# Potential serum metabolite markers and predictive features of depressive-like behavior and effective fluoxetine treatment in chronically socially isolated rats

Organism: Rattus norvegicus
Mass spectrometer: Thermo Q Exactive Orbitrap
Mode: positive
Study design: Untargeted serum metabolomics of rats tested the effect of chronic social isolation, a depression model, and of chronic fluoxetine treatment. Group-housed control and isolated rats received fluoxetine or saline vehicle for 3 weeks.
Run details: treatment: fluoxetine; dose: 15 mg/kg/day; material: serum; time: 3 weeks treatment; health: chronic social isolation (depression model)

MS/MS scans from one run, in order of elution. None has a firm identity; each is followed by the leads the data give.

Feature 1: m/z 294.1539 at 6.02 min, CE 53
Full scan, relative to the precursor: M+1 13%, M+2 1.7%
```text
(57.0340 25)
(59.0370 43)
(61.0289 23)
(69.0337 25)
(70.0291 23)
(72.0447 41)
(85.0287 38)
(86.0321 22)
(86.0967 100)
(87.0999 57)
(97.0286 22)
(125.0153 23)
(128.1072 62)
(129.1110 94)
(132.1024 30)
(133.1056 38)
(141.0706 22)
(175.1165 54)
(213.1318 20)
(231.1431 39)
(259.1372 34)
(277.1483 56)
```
C12H24NO7+; most likely C12H23NO7 as [M+H]+. No structure assigned. Likely class: Carboxylic acids and derivatives.
Peak assignments: m/z 57.0340 C3H5O+ | m/z 61.0289 C2H5O2+ | m/z 69.0337 C4H5O+ | m/z 70.0291 C3H4NO+ | m/z 72.0447 C3H6NO+ | m/z 85.0287 C4H5O2+ | m/z 86.0967 C5H12N+ | m/z 97.0286 C5H5O2+ (loss of C7H19NO5) | m/z 128.1072 C7H14NO+ (loss of C5H10O6) | m/z 132.1024 C6H14NO2+ (loss of C6H10O5) | m/z 141.0706 C11H9+ (loss of CH15NO7)

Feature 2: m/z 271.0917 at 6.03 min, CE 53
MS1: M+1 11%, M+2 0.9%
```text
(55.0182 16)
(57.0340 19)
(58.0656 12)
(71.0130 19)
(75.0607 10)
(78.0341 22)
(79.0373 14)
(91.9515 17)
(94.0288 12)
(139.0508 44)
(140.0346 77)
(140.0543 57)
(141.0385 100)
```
C11H15N2O6+; most likely C11H14N2O6 as [M+H]+. No structure assigned. A better scan would help confirm this.
Peak assignments: m/z 55.0182 C3H3O+ | m/z 57.0340 C3H5O+ | m/z 58.0656 C3H8N+ | m/z 71.0130 C3H3O2+ | m/z 78.0341 C5H4N+ (loss of C6H11NO6) | m/z 94.0288 C5H4NO+ (loss of C6H11NO5) | m/z 139.0508 C6H7N2O2+ (loss of C5H8O4) | m/z 140.0346 C6H6NO3+ (loss of C5H9NO3)
Possible structures for C11H14N2O6 [M+H]+ (probability): 1 Beta-ribofuranosylpyridin-4-one 3-carboxamide, NC(=O)c1cn(C2OC(CO)C(O)C2O)ccc1=O 0.13 | NC(=O)c1cccn(C2OC(CO)C(O)C2O)c1=O 0.05 | something else 0.82

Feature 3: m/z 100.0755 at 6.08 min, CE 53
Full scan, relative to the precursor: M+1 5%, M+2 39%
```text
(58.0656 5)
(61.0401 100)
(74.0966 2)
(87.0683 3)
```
Ion formula probably C5H10NO+. Some main peaks are unassigned, so the spectrum may be mixed.

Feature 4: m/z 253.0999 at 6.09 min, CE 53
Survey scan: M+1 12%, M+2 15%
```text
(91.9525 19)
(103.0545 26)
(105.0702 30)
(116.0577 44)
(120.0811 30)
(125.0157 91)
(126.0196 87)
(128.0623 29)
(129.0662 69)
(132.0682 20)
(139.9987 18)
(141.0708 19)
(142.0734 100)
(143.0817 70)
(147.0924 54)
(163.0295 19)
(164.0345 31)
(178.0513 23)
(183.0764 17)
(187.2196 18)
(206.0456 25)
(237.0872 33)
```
C12H17N2O2S+; most likely C12H16N2O2S as [M+H]+. No structure assigned. A better scan would help confirm this.
Peak assignments: m/z 103.0545 C8H7+ (loss of C4H10N2O2S) | m/z 105.0702 C8H9+ (loss of C4H8N2O2S) | m/z 120.0811 C8H10N+ (loss of C4H7NO2S) | m/z 128.0623 C10H8+• | m/z 129.0662 C5H9N2O2+ (loss of C7H8S) | m/z 132.0682 C8H8N2+• | m/z 141.0708 C11H9+ (loss of CH8N2O2S) | m/z 143.0817 C6H11N2O2+ (loss of C6H6S) | m/z 147.0924 C9H11N2+ (loss of C3H6O2S)

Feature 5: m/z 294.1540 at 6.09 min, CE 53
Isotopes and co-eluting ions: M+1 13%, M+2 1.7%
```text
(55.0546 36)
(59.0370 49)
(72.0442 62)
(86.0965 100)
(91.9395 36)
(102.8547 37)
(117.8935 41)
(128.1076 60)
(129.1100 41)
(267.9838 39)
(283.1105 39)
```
Ion formula probably C12H24NO7+.
Peak assignments: m/z 55.0546 C4H7+ | m/z 72.0442 C3H6NO+ | m/z 86.0965 C5H12N+ | m/z 128.1076 C7H14NO+ (loss of C5H10O6)

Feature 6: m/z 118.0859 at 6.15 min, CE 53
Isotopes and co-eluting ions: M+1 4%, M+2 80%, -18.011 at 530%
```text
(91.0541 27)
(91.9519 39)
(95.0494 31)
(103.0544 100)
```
Ion formula probably C5H12NO2+. Some main peaks are unassigned, so the spectrum may be mixed.

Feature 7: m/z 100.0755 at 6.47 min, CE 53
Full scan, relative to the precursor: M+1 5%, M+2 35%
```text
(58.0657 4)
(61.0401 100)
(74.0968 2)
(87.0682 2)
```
Ion formula probably C5H10NO+. A better scan would help confirm this. Some main peaks are unassigned, so the spectrum may be mixed.

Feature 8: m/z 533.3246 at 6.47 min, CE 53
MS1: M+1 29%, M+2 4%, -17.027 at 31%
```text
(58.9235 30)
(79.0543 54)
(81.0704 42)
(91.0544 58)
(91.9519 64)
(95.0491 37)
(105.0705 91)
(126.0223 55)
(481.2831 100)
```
Ion formula probably C26H49N2O7S+. A better scan would help confirm this.
Peak assignments: m/z 79.0543 C6H7+ | m/z 81.0704 C6H9+ | m/z 91.0544 C7H7+ | m/z 95.0491 C6H7O+ | m/z 105.0705 C8H9+ | m/z 126.0223 C2H8NO3S+
Possible structures for C26H45NO7S [M+NH4]+ (probability): taurohyocholic acid, CC(CCC(=O)NCCS(=O)(=O)O)C1CCC2C3C(O)C(O)C4CC(O)CCC4(C)C3CCC12C 0.10 | CC(CCC(=O)NCCS(=O)(=O)O)C1CCC2C3(O)CCC4CC(O)CCC4(C)C3CC(O)C12C 0.05 | CC1CC(O)C(O)C2CC(O)C3C(CCC4(C)C(C(C)CCC(=O)NCCS(=O)(=O)O)CCC34)C12 0.03 | something else 0.82

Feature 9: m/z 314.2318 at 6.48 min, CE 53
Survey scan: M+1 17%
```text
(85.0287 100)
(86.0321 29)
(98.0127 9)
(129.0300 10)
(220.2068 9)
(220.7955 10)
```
Ion formula probably C17H32NO4+.
Peak assignments: m/z 85.0287 C4H5O2+ | m/z 220.2068 C15H26N+ (loss of C2H6O4)

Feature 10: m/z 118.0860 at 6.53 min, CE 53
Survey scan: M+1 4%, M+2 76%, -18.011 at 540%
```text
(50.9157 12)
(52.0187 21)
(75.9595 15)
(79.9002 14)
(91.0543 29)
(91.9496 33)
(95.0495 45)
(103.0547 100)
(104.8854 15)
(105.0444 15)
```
Ion formula C5H12NO2+; adduct and structure open. Some main peaks are unassigned, so the spectrum may be mixed.

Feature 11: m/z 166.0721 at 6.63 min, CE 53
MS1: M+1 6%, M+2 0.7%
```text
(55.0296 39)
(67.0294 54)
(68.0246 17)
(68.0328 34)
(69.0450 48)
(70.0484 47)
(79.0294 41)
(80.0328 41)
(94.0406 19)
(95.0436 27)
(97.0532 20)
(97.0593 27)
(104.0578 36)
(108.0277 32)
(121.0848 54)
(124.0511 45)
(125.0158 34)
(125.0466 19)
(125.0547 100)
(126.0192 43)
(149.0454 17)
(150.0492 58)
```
C6H8N5O+; most likely C6H7N5O as [M+H]+. No structure assigned. Some main peaks are unassigned, so the spectrum may be mixed.

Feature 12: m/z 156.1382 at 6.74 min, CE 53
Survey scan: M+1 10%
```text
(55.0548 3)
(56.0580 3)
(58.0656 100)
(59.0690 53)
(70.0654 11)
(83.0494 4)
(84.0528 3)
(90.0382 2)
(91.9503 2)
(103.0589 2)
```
Likely Triacetonamine, CC1(C)CC(=O)CC(C)(C)N1 (C9H17NO, [M+H]+).
Peak assignments: m/z 58.0656 C3H8N+ (loss of C6H10O) | m/z 70.0654 C4H8N+ (loss of C5H10O) | m/z 83.0494 C5H7O+ (loss of C4H11N)
Possible structures for C9H17NO [M+H]+ (probability): Triacetonamine, CC1(C)CC(=O)CC(C)(C)N1 0.86 | something else 0.14

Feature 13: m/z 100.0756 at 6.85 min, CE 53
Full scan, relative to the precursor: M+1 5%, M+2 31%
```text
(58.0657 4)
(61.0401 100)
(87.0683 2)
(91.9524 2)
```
Ion formula probably C5H10NO+. Some main peaks are unassigned, so the spectrum may be mixed.

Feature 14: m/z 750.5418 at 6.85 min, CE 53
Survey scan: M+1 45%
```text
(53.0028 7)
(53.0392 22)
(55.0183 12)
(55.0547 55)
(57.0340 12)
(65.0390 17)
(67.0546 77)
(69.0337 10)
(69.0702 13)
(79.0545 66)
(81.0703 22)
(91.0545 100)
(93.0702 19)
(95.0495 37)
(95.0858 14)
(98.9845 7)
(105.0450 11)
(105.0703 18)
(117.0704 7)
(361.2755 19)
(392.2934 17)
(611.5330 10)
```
Ion formula probably C43H77NO7P+.
Peak assignments: m/z 53.0028 C3HO+ | m/z 53.0392 C4H5+ | m/z 55.0183 C3H3O+ | m/z 55.0547 C4H7+ | m/z 57.0340 C3H5O+ | m/z 65.0390 C5H5+ | m/z 67.0546 C5H7+ | m/z 69.0337 C4H5O+ | m/z 69.0702 C5H9+ | m/z 79.0545 C6H7+ | m/z 81.0703 C6H9+ | m/z 91.0545 C7H7+ | m/z 93.0702 C7H9+ | m/z 95.0495 C6H7O+ | m/z 95.0858 C7H11+ | m/z 98.9845 H4O4P+ | m/z 105.0703 C8H9+ | m/z 117.0704 C9H9+ | m/z 361.2755 C23H37O3+ | m/z 392.2934 C20H43NO4P+

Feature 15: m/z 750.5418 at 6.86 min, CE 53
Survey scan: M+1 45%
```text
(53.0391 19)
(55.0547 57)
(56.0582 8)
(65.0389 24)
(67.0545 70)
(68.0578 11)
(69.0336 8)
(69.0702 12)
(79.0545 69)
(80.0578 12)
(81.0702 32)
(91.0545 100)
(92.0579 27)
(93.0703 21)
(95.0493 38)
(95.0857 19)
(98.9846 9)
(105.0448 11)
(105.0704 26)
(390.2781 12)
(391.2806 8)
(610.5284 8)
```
Ion formula probably C43H77NO7P+.
Peak assignments: m/z 53.0391 C4H5+ | m/z 55.0547 C4H7+ | m/z 65.0389 C5H5+ | m/z 67.0545 C5H7+ | m/z 69.0336 C4H5O+ | m/z 69.0702 C5H9+ | m/z 79.0545 C6H7+ | m/z 81.0702 C6H9+ | m/z 91.0545 C7H7+ | m/z 93.0703 C7H9+ | m/z 95.0493 C6H7O+ | m/z 95.0857 C7H11+ | m/z 98.9846 H4O4P+ | m/z 105.0704 C8H9+ | m/z 390.2781 C20H41NO4P+

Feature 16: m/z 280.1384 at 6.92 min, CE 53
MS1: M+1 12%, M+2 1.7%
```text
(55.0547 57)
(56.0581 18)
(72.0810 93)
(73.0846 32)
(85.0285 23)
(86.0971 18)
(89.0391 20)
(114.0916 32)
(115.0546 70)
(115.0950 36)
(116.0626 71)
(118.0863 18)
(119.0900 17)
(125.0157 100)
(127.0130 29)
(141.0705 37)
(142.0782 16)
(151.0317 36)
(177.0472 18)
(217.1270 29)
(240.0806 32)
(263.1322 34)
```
Ion formula C11H22NO7+; adduct and structure open. A better scan would help confirm this.

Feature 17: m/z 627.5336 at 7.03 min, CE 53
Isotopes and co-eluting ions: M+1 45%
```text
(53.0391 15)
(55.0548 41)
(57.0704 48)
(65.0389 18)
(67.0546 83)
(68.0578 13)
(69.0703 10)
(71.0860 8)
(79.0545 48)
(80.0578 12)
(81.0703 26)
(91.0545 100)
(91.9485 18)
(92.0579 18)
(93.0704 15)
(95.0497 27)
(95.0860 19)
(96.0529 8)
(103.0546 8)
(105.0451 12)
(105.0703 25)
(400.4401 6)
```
Formula candidates: C41H71O4+ 0.89. If C41H71O4+: fragments: 105.0703 C8H9+, 103.0546 C8H7+, 95.0860 C7H11+, 95.0497 C6H7O+, 93.0704 C7H9+, 91.0545 C7H7+, 81.0703 C6H9+, 79.0545 C6H7+, 71.0860 C5H11+, 69.0703 C5H9+, 67.0546 C5H7+, 65.0389 C5H5+, 57.0704 C4H9+, 55.0548 C4H7+, 53.0391 C4H5+. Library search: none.

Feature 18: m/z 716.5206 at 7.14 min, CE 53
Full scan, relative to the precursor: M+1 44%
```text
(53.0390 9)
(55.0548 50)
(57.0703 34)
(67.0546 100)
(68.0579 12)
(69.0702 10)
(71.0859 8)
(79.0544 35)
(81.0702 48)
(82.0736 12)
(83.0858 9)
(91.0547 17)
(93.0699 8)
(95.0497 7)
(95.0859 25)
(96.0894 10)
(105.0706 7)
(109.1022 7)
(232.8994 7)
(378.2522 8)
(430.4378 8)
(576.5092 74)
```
Ion formula probably C39H75NO8P+.
Peak assignments: m/z 53.0390 C4H5+ | m/z 55.0548 C4H7+ | m/z 57.0703 C4H9+ | m/z 67.0546 C5H7+ | m/z 69.0702 C5H9+ | m/z 71.0859 C5H11+ | m/z 79.0544 C6H7+ | m/z 81.0702 C6H9+ | m/z 83.0858 C6H11+ | m/z 91.0547 C7H7+ | m/z 93.0699 C7H9+ | m/z 95.0497 C6H7O+ | m/z 95.0859 C7H11+ | m/z 105.0706 C8H9+ | m/z 109.1022 C8H13+

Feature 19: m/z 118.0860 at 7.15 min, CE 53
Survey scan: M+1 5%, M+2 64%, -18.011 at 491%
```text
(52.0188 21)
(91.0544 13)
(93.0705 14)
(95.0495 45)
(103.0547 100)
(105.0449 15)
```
Ion formula C5H12NO2+; adduct and structure open. Some main peaks are unassigned, so the spectrum may be mixed.

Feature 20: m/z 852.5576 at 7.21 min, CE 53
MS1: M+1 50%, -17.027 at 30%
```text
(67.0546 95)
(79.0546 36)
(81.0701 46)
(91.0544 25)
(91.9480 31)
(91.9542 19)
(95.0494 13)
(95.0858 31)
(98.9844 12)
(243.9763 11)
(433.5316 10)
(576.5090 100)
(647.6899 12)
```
Ion formula probably C43H83NO13P+. A better scan would help confirm this.
Peak assignments: m/z 67.0546 C5H7+ | m/z 79.0546 C6H7+ | m/z 81.0701 C6H9+ | m/z 91.0544 C7H7+ | m/z 95.0494 C6H7O+ | m/z 95.0858 C7H11+ | m/z 98.9844 H4O4P+

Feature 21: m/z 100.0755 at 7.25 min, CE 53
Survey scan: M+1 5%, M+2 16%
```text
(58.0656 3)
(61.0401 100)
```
Ion formula probably C5H10NO+. Some main peaks are unassigned, so the spectrum may be mixed.

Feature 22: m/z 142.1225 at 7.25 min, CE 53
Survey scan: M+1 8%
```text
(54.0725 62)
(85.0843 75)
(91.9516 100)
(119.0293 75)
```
Ion formula C8H16NO+; adduct and structure open. Some main peaks are unassigned, so the spectrum may be mixed.
